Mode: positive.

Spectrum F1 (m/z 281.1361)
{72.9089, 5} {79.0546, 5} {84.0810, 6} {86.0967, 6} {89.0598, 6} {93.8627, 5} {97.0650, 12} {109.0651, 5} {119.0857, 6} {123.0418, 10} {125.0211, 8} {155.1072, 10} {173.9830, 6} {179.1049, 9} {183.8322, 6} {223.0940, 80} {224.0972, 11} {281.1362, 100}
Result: Ion formula probably C13H22NaO5+. Retention time: 127 s.
Assigned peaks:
79.0546 = C6H7+
89.0598 = C4H9O2+ (loss of C9H13NaO3)
97.0650 = C6H9O+ (loss of C7H13NaO4)
109.0651 = C7H9O+ (loss of C6H13NaO4)
119.0857 = C9H11+ (loss of C4H11NaO5)
123.0418 = C5H8NaO2+ (loss of C8H14O3)
125.0211 = C4H6NaO3+ (loss of C9H16O2)
155.1072 = C9H15O2+ (loss of C4H7NaO3)
179.1049 = C9H16NaO2+ (loss of C4H6O3)
223.0940 = C10H16NaO4+ (loss of C3H6O)
281.1362 = C13H22NaO5+ (precursor)

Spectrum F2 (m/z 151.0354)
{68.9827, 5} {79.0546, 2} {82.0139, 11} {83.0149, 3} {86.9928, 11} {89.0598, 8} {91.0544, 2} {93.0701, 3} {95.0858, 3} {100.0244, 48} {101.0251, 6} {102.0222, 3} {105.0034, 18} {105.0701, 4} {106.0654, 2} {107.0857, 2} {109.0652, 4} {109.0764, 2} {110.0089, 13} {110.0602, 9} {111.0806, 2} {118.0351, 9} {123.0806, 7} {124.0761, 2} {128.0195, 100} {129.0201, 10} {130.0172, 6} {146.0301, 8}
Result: Likely magnesium adduct ion: MgC5H7N2O2+. Retention time: 128 s.

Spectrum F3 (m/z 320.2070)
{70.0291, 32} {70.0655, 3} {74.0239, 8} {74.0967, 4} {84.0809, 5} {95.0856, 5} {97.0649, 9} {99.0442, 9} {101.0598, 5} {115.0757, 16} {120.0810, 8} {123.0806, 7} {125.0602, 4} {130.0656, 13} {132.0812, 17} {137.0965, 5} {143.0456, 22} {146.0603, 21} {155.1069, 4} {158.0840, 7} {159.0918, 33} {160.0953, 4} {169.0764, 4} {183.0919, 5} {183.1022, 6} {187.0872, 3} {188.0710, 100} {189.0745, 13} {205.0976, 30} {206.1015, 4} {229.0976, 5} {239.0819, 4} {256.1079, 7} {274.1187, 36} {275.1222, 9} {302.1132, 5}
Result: By mass alone: 159.0918 C10H11N2+, 120.0810 C8H10N+, 115.0757 C6H11O2+, 99.0442 C5H7O2+, 97.0649 C6H9O+, 95.0856 C7H11+, 84.0809 C5H10N+, 74.0239 C2H4NO2+, 70.0291 C3H4NO+. No confident formula. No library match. Retention time: 128 s.

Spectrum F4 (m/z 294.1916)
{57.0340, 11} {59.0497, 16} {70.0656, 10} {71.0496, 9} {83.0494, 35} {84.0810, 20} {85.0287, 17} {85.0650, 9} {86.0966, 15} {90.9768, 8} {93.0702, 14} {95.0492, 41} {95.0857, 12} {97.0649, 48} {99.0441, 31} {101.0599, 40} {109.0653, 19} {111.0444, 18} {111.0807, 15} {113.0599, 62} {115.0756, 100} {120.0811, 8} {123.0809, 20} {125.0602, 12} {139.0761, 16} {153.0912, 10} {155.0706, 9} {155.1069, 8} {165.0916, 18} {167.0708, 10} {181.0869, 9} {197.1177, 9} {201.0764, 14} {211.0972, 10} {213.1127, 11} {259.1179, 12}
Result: Ion formula probably C13H28NO6+. Retention time: 128 s.
Assigned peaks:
57.0340 = C3H5O+
59.0497 = C3H7O+
71.0496 = C4H7O+
83.0494 = C5H7O+
85.0287 = C4H5O2+
85.0650 = C5H9O+
93.0702 = C7H9+
95.0492 = C6H7O+ (loss of C7H21NO5)
95.0857 = C7H11+ (loss of C6H17NO6)
97.0649 = C6H9O+ (loss of C7H19NO5)
99.0441 = C5H7O2+ (loss of C8H21NO4)
101.0599 = C5H9O2+ (loss of C8H19NO4)
109.0653 = C7H9O+ (loss of C6H19NO5)
111.0444 = C6H7O2+ (loss of C7H21NO4)
111.0807 = C7H11O+ (loss of C6H17NO5)
113.0599 = C6H9O2+ (loss of C7H19NO4)
115.0756 = C6H11O2+ (loss of C7H17NO4)
125.0602 = C7H9O2+ (loss of C6H19NO4)
139.0761 = C8H11O2+ (loss of C5H17NO4)
153.0912 = C9H13O2+ (loss of C4H15NO4)
155.0706 = C8H11O3+ (loss of C5H17NO3)
155.1069 = C9H15O2+ (loss of C4H13NO4)
165.0916 = C10H13O2+ (loss of C3H15NO4)
181.0869 = C10H13O3+ (loss of C3H15NO3)
197.1177 = C11H17O3+ (loss of C2H11NO3)
213.1127 = C11H17O4+ (loss of C2H11NO2)

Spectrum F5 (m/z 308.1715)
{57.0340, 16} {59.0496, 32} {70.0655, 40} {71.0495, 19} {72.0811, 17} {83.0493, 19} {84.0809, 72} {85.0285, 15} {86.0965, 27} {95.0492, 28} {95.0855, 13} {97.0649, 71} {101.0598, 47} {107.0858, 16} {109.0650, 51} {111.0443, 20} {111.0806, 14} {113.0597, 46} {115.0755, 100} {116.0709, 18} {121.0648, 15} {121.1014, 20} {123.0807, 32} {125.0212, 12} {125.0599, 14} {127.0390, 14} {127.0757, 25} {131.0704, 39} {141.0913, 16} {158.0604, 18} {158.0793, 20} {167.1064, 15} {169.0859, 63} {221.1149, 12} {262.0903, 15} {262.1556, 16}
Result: Ion formula probably C13H26NO7+. Retention time: 130 s.
Assigned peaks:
57.0340 = C3H5O+
59.0496 = C3H7O+
71.0495 = C4H7O+
83.0493 = C5H7O+
85.0285 = C4H5O2+
95.0492 = C6H7O+
95.0855 = C7H11+
97.0649 = C6H9O+
101.0598 = C5H9O2+
107.0858 = C8H11+
109.0650 = C7H9O+ (loss of C6H17NO6)
111.0443 = C6H7O2+ (loss of C7H19NO5)
111.0806 = C7H11O+ (loss of C6H15NO6)
113.0597 = C6H9O2+ (loss of C7H17NO5)
115.0755 = C6H11O2+ (loss of C7H15NO5)
121.0648 = C8H9O+ (loss of C5H17NO6)
125.0599 = C7H9O2+ (loss of C6H17NO5)
127.0390 = C6H7O3+ (loss of C7H19NO4)
127.0757 = C7H11O2+ (loss of C6H15NO5)
131.0704 = C6H11O3+ (loss of C7H15NO4)
141.0913 = C8H13O2+ (loss of C5H13NO5)
158.0604 = C10H8NO+ (loss of C3H18O6)
167.1064 = C10H15O2+ (loss of C3H11NO5)
169.0859 = C9H13O3+ (loss of C4H13NO4)

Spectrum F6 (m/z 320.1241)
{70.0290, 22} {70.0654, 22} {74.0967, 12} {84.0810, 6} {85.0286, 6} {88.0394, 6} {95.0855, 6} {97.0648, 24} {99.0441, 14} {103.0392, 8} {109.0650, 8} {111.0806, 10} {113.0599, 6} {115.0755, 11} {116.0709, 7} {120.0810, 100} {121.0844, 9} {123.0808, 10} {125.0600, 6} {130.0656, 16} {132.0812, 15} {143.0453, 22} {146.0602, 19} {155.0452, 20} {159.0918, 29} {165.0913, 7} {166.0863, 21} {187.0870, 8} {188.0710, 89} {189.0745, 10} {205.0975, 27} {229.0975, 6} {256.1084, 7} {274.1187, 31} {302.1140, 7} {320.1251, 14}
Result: Tentatively aspartyltryptophan, NC(CC(=O)O)C(=O)NC(Cc1c[nH]c2ccccc12)C(=O)O or a related isomer (C15H17N3O5, [M+H]+). Class: Carboxylic acids and derivatives. Retention time: 130 s.
Chance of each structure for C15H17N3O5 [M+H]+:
aspartyltryptophan, NC(CC(=O)O)C(=O)NC(Cc1c[nH]c2ccccc12)C(=O)O: 0.34
NC(CC(=O)NC(Cc1c[nH]c2ccccc12)C(=O)O)C(=O)O: 0.03
something else: 0.63
Assigned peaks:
70.0290 = C3H4NO+
70.0654 = C4H8N+
74.0967 = C4H12N+
84.0810 = C5H10N+
85.0286 = C4H5O2+
88.0394 = C3H6NO2+
95.0855 = C7H11+
97.0648 = C6H9O+
99.0441 = C5H7O2+
103.0392 = C4H7O3+
109.0650 = C7H9O+
111.0806 = C7H11O+
113.0599 = C6H9O2+
115.0755 = C6H11O2+
116.0709 = C5H10NO2+
120.0810 = C8H10N+
125.0600 = C7H9O2+ (loss of C8H9N3O3)
130.0656 = C9H8N+ (loss of C6H10N2O5)
132.0812 = C9H10N+ (loss of C6H8N2O5)
143.0453 = C5H7N2O3+ (loss of C10H11NO2)
146.0602 = C9H8NO+ (loss of C6H10N2O4)
155.0452 = C6H7N2O3+ (loss of C9H11NO2)
159.0918 = C10H11N2+ (loss of C5H7NO5)
165.0913 = C10H13O2+ (loss of C5H5N3O3)
166.0863 = C9H12NO2+ (loss of C6H6N2O3)
187.0870 = C11H11N2O+ (loss of C4H7NO4)
188.0710 = C11H10NO2+ (loss of C4H8N2O3)
205.0975 = C11H13N2O2+ (loss of C4H5NO3)
229.0975 = C13H13N2O2+ (loss of C2H5NO3)
256.1084 = C14H14N3O2+ (loss of CH2O2 + H2O)
274.1187 = C14H16N3O3+ (loss of CH2O2)
302.1140 = C15H16N3O4+ (loss of H2O)
320.1251 = C15H18N3O5+ (precursor)

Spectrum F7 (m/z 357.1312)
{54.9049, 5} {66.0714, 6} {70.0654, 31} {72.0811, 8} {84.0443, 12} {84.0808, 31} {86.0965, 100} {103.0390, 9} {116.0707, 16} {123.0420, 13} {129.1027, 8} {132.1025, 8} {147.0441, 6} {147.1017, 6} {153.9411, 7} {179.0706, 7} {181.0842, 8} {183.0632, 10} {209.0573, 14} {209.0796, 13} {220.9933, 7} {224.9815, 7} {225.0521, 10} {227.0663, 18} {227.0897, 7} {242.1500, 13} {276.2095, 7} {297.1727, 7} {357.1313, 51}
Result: By mass alone: 147.1017 C7H15O3+, 132.1025 C6H14NO2+, 129.1027 C6H13N2O+, 116.0707 C5H10NO2+, 103.0390 C4H7O3+, 86.0965 C5H12N+, 84.0808 C5H10N+, 84.0443 C4H6NO+, 72.0811 C4H10N+, 70.0654 C4H8N+. No confident formula. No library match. Retention time: 132 s.

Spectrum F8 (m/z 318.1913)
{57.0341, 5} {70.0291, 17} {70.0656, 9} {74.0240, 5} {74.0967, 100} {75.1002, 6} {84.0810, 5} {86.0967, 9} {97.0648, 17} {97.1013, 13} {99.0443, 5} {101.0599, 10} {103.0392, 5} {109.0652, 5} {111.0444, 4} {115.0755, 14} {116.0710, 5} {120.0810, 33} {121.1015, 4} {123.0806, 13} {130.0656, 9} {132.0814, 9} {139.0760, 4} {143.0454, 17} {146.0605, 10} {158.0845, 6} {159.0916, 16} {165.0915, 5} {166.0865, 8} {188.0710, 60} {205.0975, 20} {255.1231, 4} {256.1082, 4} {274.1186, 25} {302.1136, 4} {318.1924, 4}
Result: The ion is C15H28NO6+. A better scan would help confirm this. Retention time: 132 s.
Assigned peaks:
57.0341 = C3H5O+
97.0648 = C6H9O+
97.1013 = C7H13+
99.0443 = C5H7O2+
101.0599 = C5H9O2+
103.0392 = C4H7O3+
109.0652 = C7H9O+
111.0444 = C6H7O2+
115.0755 = C6H11O2+
139.0760 = C8H11O2+ (loss of C7H17NO4)
165.0915 = C10H13O2+ (loss of C5H15NO4)
166.0865 = C9H12NO2+ (loss of C6H16O4)
318.1924 = C15H28NO6+ (precursor)

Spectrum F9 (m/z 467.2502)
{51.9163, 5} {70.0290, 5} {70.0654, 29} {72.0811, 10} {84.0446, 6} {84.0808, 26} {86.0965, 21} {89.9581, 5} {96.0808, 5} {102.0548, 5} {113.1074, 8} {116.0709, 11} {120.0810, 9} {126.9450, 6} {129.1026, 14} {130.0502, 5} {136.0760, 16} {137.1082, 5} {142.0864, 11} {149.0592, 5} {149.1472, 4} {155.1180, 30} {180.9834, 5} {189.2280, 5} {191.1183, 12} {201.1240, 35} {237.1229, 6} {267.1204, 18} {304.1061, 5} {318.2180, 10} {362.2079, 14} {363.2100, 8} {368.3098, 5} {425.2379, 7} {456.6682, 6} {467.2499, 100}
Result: Ion formula probably C22H35N4O7+. A better scan would help confirm this. Retention time: 132 s.
Assigned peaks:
70.0290 = C3H4NO+
70.0654 = C4H8N+
72.0811 = C4H10N+
84.0446 = C4H6NO+
84.0808 = C5H10N+
86.0965 = C5H12N+
96.0808 = C6H10N+
102.0548 = C4H8NO2+
113.1074 = C6H13N2+
116.0709 = C5H10NO2+
120.0810 = C8H10N+
129.1026 = C6H13N2O+
130.0502 = C5H8NO3+
136.0760 = C8H10NO+
137.1082 = C8H13N2+
142.0864 = C7H12NO2+
149.0592 = C9H9O2+
155.1180 = C8H15N2O+
191.1183 = C11H15N2O+
201.1240 = C9H17N2O3+
237.1229 = C12H17N2O3+
304.1061 = C15H16N2O5+•
318.2180 = C18H28N3O2+ (loss of C4H7NO5)
362.2079 = C19H28N3O4+ (loss of C3H7NO3)
467.2499 = C22H35N4O7+ (precursor)

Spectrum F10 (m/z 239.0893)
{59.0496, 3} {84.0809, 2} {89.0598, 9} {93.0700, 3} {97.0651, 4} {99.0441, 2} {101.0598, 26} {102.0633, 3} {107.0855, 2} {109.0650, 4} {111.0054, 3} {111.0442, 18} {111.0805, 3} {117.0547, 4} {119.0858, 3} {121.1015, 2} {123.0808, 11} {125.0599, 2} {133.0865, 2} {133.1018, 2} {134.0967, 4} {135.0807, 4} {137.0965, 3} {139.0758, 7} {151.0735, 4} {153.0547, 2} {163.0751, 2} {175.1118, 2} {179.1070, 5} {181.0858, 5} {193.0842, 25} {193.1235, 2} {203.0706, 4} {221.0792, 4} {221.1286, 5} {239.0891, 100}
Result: Ion formula probably C10H16NaO5+. A better scan would help confirm this. Retention time: 135 s.
Assigned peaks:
59.0496 = C3H7O+ (loss of C7H9NaO4)
89.0598 = C4H9O2+ (loss of C6H7NaO3)
93.0700 = C7H9+ (loss of C3H7NaO5)
97.0651 = C6H9O+ (loss of C4H7NaO4)
99.0441 = C5H7O2+ (loss of C5H9NaO3)
101.0598 = C5H9O2+ (loss of C5H7NaO3)
107.0855 = C8H11+ (loss of C2H5NaO5)
109.0650 = C7H9O+ (loss of C3H7NaO4)
111.0054 = C3H4NaO3+ (loss of C7H12O2)
111.0442 = C6H7O2+ (loss of C4H9NaO3)
111.0805 = C7H11O+ (loss of C3H5NaO4)
117.0547 = C5H9O3+ (loss of C5H7NaO2)
119.0858 = C9H11+ (loss of CH5NaO5)
125.0599 = C7H9O2+ (loss of C3H7NaO3)
133.0865 = C6H13O3+ (loss of C4H3NaO2)
135.0807 = C9H11O+ (loss of CH5NaO4)
137.0965 = C9H13O+ (loss of CH3NaO4)
139.0758 = C8H11O2+ (loss of C2H5NaO3)
151.0735 = C7H12NaO2+ (loss of C3H4O3)
153.0547 = C8H9O3+ (loss of C2H7NaO2)
163.0751 = C10H11O2+ (loss of H5NaO3)
181.0858 = C10H13O3+ (loss of H3NaO2)
193.0842 = C9H14NaO3+ (loss of CH2O2)
221.0792 = C10H14NaO4+ (loss of H2O)
239.0891 = C10H16NaO5+ (precursor)

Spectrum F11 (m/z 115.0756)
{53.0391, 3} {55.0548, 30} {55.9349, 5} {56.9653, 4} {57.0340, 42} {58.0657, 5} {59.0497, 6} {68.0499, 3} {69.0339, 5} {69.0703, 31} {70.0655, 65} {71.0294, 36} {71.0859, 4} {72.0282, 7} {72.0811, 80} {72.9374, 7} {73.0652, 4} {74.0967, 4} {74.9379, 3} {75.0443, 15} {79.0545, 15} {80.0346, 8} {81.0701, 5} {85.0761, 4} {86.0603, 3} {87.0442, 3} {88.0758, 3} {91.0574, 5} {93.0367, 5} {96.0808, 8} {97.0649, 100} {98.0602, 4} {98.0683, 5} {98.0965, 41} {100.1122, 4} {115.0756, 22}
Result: Mass differences fit H2O to 97.0649, 2 H2O to 79.0545, CH2O2 to 69.0703, C2H4O2 to 55.0548. By mass alone: 97.0649 C6H9O+, 81.0701 C6H9+, 75.0443 C3H7O2+, 70.0655 C4H8N+, 69.0703 C5H9+, 69.0339 C4H5O+, 59.0497 C3H7O+, 57.0340 C3H5O+, 55.0548 C4H7+. No confident formula. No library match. Retention time: 136 s.

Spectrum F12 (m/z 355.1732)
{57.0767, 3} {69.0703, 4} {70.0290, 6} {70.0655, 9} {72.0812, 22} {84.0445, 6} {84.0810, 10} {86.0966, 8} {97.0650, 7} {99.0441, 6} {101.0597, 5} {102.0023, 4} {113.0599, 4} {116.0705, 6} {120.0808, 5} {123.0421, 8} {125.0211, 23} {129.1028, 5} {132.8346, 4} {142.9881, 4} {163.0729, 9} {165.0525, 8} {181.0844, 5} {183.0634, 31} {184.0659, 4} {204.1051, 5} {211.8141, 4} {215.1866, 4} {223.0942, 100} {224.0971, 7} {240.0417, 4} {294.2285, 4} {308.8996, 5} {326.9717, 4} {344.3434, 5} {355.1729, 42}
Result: By mass alone: 116.0705 C5H10NO2+, 99.0441 C5H7O2+, 97.0650 C6H9O+, 86.0966 C5H12N+, 84.0810 C5H10N+, 84.0445 C4H6NO+, 72.0812 C4H10N+, 70.0655 C4H8N+, 70.0290 C3H4NO+. No confident formula. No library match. Retention time: 136 s.

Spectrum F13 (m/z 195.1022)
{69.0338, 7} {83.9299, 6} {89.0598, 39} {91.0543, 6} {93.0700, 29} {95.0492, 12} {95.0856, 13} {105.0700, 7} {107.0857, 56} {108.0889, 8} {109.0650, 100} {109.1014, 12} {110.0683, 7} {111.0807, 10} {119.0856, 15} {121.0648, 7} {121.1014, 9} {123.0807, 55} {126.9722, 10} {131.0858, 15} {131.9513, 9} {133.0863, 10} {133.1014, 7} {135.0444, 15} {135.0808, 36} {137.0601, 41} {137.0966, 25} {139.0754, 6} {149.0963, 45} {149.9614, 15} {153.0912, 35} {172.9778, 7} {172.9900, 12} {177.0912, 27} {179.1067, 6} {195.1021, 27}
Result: Ion C11H15O3+, likely [M+H]+ of C11H14O3; structure open. Retention time: 137 s.
Assigned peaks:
69.0338 = C4H5O+ (loss of C7H10O2)
91.0543 = C7H7+ (loss of C4H8O3)
93.0700 = C7H9+ (loss of C4H6O3)
95.0492 = C6H7O+ (loss of C5H8O2)
95.0856 = C7H11+ (loss of C4H4O3)
105.0700 = C8H9+ (loss of C3H6O3)
107.0857 = C8H11+ (loss of C3H4O3)
109.0650 = C7H9O+ (loss of C4H6O2)
109.1014 = C8H13+ (loss of C3H2O3)
111.0807 = C7H11O+ (loss of C4H4O2)
119.0856 = C9H11+ (loss of C2H4O3)
121.0648 = C8H9O+ (loss of C3H6O2)
131.0858 = C10H11+ (loss of CH2O2 + H2O)
133.1014 = C10H13+ (loss of CH2O3)
135.0444 = C8H7O2+ (loss of C3H8O)
135.0808 = C9H11O+ (loss of C2H4O2)
137.0601 = C8H9O2+ (loss of C3H6O)
137.0966 = C9H13O+ (loss of C2H2O2)
139.0754 = C8H11O2+ (loss of C3H4O)
149.0963 = C10H13O+ (loss of CH2O2)
153.0912 = C9H13O2+ (loss of C2H2O)
177.0912 = C11H13O2+ (loss of H2O)
195.1021 = C11H15O3+ (precursor)

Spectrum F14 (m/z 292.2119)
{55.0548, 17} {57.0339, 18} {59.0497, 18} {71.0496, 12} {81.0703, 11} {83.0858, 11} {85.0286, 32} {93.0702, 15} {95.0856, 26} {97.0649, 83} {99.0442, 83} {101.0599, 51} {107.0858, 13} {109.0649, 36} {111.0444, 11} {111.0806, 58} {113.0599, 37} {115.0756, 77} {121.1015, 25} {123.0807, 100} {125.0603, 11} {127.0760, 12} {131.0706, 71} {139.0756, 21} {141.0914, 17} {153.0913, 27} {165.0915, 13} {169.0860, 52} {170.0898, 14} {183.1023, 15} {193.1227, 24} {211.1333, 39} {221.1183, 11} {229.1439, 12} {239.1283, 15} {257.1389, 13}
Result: Ion formula probably C14H30NO5+. Another ion of the same compound would help confirm this. Retention time: 138 s.
Assigned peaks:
55.0548 = C4H7+
57.0339 = C3H5O+
59.0497 = C3H7O+
71.0496 = C4H7O+
81.0703 = C6H9+
83.0858 = C6H11+
85.0286 = C4H5O2+
93.0702 = C7H9+ (loss of C7H21NO5)
95.0856 = C7H11+ (loss of C7H19NO5)
97.0649 = C6H9O+ (loss of C8H21NO4)
99.0442 = C5H7O2+ (loss of C9H23NO3)
101.0599 = C5H9O2+ (loss of C9H21NO3)
107.0858 = C8H11+ (loss of C6H19NO5)
109.0649 = C7H9O+ (loss of C7H21NO4)
111.0444 = C6H7O2+ (loss of C8H23NO3)
111.0806 = C7H11O+ (loss of C7H19NO4)
113.0599 = C6H9O2+ (loss of C8H21NO3)
115.0756 = C6H11O2+ (loss of C8H19NO3)
125.0603 = C7H9O2+ (loss of C7H21NO3)
127.0760 = C7H11O2+ (loss of C7H19NO3)
131.0706 = C6H11O3+ (loss of C8H19NO2)
139.0756 = C8H11O2+ (loss of C6H19NO3)
141.0914 = C8H13O2+ (loss of C6H17NO3)
153.0913 = C9H13O2+ (loss of C5H17NO3)
193.1227 = C12H17O2+ (loss of C2H13NO3)
211.1333 = C12H19O3+ (loss of C2H11NO2)
229.1439 = C12H21O4+ (loss of C2H9NO)

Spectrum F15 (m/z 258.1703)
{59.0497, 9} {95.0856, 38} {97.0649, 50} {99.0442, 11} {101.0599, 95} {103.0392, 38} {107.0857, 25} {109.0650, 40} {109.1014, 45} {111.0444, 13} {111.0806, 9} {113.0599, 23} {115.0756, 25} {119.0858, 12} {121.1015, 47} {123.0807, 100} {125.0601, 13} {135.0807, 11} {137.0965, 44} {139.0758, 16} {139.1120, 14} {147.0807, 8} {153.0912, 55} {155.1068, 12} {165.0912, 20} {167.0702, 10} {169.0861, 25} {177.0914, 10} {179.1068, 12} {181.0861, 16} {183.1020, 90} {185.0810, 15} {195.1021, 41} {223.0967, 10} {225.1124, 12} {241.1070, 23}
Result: Ion C13H24NO4+, likely [M+NH4]+ of C13H20O4; structure open. Retention time: 139 s.
Assigned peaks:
59.0497 = C3H7O+ (loss of C10H17NO3)
95.0856 = C7H11+ (loss of C6H13NO4)
97.0649 = C6H9O+ (loss of C7H15NO3)
99.0442 = C5H7O2+ (loss of C8H17NO2)
101.0599 = C5H9O2+ (loss of C8H15NO2)
103.0392 = C4H7O3+ (loss of C9H17NO)
107.0857 = C8H11+ (loss of C5H13NO4)
109.0650 = C7H9O+ (loss of C6H15NO3)
109.1014 = C8H13+ (loss of C5H11NO4)
111.0444 = C6H7O2+ (loss of C7H17NO2)
111.0806 = C7H11O+ (loss of C6H13NO3)
113.0599 = C6H9O2+ (loss of C7H15NO2)
115.0756 = C6H11O2+ (loss of C7H13NO2)
119.0858 = C9H11+ (loss of C4H13NO4)
125.0601 = C7H9O2+ (loss of C6H15NO2)
135.0807 = C9H11O+ (loss of C4H13NO3)
137.0965 = C9H13O+ (loss of C4H11NO3)
139.0758 = C8H11O2+ (loss of C5H13NO2)
139.1120 = C9H15O+ (loss of C4H9NO3)
147.0807 = C10H11O+ (loss of C3H13NO3)
153.0912 = C9H13O2+ (loss of C4H11NO2)
155.1068 = C9H15O2+ (loss of C4H9NO2)
165.0912 = C10H13O2+ (loss of C3H11NO2)
169.0861 = C9H13O3+ (loss of C4H11NO)
177.0914 = C11H13O2+ (loss of C2H11NO2)
179.1068 = C11H15O2+ (loss of C2H9NO2)
181.0861 = C10H13O3+ (loss of C3H11NO)
183.1020 = C10H15O3+ (loss of C3H9NO)
185.0810 = C9H13O4+ (loss of C4H11N)
195.1021 = C11H15O3+ (loss of C2H9NO)

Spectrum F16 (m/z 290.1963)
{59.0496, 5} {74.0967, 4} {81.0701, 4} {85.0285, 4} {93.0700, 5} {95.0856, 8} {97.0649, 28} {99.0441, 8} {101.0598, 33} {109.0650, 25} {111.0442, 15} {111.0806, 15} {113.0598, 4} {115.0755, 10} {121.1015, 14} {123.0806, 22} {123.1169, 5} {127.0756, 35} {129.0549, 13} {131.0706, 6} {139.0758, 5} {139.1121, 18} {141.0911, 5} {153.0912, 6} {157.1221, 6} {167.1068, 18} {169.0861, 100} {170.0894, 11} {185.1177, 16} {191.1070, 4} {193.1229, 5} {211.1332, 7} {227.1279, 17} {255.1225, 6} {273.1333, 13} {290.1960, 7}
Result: Ion formula probably C14H28NO5+. Retention time: 140 s.
Assigned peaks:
59.0496 = C3H7O+
85.0285 = C4H5O2+
93.0700 = C7H9+ (loss of C7H19NO5)
95.0856 = C7H11+ (loss of C7H17NO5)
97.0649 = C6H9O+ (loss of C8H19NO4)
99.0441 = C5H7O2+ (loss of C9H21NO3)
101.0598 = C5H9O2+ (loss of C9H19NO3)
109.0650 = C7H9O+ (loss of C7H19NO4)
111.0442 = C6H7O2+ (loss of C8H21NO3)
111.0806 = C7H11O+ (loss of C7H17NO4)
113.0598 = C6H9O2+ (loss of C8H19NO3)
115.0755 = C6H11O2+ (loss of C8H17NO3)
123.1169 = C9H15+ (loss of C5H13NO5)
127.0756 = C7H11O2+ (loss of C7H17NO3)
129.0549 = C6H9O3+ (loss of C8H19NO2)
131.0706 = C6H11O3+ (loss of C8H17NO2)
139.0758 = C8H11O2+ (loss of C6H17NO3)
139.1121 = C9H15O+ (loss of C5H13NO4)
141.0911 = C8H13O2+ (loss of C6H15NO3)
153.0912 = C9H13O2+ (loss of C5H15NO3)
157.1221 = C9H17O2+ (loss of C5H11NO3)
185.1177 = C10H17O3+ (loss of C4H11NO2)
193.1229 = C12H17O2+ (loss of C2H11NO3)
211.1332 = C12H19O3+ (loss of C2H9NO2)
227.1279 = C12H19O4+ (loss of C2H9NO)
290.1960 = C14H28NO5+ (precursor)

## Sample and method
Organism or sample type: Mus musculus
MS platform: Q Exactive
Sample: material: feces; treatment: mono-colonized with Lactobacillus reuteri
Dataset: Mono-Colonized GF Reporter Mice
Tags: Germ-free, Mouse
